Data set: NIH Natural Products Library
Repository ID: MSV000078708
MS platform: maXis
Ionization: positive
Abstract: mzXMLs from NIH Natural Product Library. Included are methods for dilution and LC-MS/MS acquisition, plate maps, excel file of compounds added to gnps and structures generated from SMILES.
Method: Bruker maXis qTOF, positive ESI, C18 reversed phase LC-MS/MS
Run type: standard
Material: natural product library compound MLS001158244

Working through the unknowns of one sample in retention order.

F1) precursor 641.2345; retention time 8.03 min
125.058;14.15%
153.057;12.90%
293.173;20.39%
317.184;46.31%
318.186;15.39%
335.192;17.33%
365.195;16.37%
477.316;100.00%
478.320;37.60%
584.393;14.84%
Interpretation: No confident match or formula.

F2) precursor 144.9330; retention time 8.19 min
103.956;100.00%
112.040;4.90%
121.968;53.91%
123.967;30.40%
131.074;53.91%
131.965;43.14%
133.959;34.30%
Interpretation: Likely inorganic or metal-containing ion.

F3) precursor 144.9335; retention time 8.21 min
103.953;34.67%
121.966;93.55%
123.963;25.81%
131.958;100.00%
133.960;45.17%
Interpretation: Likely inorganic or metal-containing ion.

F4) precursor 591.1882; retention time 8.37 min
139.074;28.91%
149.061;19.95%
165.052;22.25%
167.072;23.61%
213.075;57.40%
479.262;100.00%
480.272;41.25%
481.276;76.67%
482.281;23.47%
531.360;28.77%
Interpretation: Ion formula probably C23H36NaO16+.

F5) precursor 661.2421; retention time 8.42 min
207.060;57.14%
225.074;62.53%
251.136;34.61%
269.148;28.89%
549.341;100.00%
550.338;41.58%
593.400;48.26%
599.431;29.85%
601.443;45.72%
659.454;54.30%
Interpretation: No annotation.

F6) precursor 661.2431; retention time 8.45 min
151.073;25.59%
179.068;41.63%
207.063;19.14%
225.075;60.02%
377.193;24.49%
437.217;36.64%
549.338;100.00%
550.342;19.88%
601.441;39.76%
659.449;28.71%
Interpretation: No annotation.

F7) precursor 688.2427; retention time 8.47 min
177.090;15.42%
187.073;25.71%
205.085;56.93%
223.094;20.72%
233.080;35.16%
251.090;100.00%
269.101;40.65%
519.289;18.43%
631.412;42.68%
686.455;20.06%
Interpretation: Ion formula probably C30H42NO17+.

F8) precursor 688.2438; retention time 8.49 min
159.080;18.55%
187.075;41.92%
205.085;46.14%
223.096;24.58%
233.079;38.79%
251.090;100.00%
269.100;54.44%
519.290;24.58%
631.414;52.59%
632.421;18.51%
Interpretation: Ion formula probably C30H42NO17+.

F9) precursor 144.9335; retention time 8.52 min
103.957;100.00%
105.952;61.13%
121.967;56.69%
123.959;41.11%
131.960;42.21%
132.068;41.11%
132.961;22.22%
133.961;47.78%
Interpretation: Likely inorganic or metal-containing ion.

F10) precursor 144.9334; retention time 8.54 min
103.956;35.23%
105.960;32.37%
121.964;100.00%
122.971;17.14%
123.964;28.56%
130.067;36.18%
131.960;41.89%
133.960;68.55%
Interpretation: Likely inorganic or metal-containing ion.

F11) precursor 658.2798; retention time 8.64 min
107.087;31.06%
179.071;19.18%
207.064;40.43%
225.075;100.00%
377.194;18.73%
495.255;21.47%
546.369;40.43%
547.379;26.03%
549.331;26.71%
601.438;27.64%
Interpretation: Low-mass fragments fit 107.087 C8H11+.

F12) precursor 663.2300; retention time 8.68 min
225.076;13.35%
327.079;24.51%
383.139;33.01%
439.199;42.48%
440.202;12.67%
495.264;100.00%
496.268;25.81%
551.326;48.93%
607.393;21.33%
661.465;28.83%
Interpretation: Not annotated.

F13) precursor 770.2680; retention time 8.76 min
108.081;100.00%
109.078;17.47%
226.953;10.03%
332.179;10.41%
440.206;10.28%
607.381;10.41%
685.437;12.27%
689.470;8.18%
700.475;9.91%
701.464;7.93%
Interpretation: Low-mass fragments fit 109.078 C6H9N2+.

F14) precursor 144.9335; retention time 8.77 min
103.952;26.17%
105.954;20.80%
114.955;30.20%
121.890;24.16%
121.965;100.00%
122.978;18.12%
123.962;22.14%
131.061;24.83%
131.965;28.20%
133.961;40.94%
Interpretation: Likely inorganic or metal-containing ion.

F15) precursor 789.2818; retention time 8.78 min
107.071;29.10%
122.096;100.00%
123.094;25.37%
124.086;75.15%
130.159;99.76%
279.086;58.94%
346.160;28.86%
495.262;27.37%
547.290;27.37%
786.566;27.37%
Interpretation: Low-mass fragments fit 130.159 C8H20N+, 123.094 C7H11N2+.

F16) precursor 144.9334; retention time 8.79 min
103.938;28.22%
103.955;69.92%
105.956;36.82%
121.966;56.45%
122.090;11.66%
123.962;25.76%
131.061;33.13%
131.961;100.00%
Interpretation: Likely inorganic or metal-containing ion.

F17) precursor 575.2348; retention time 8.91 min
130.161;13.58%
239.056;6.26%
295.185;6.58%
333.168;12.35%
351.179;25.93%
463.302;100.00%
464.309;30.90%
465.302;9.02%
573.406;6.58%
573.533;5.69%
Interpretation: Low-mass fragments fit 130.161 C8H20N+. Ranked ion formulas (unconfirmed): C30H41BrN4NaO+ 0.09.

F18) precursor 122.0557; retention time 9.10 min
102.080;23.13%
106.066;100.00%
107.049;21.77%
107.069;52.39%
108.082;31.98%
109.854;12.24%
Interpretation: Unknown.

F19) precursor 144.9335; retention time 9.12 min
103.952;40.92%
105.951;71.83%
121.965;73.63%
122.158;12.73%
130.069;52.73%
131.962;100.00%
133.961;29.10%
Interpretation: Likely inorganic or metal-containing ion.
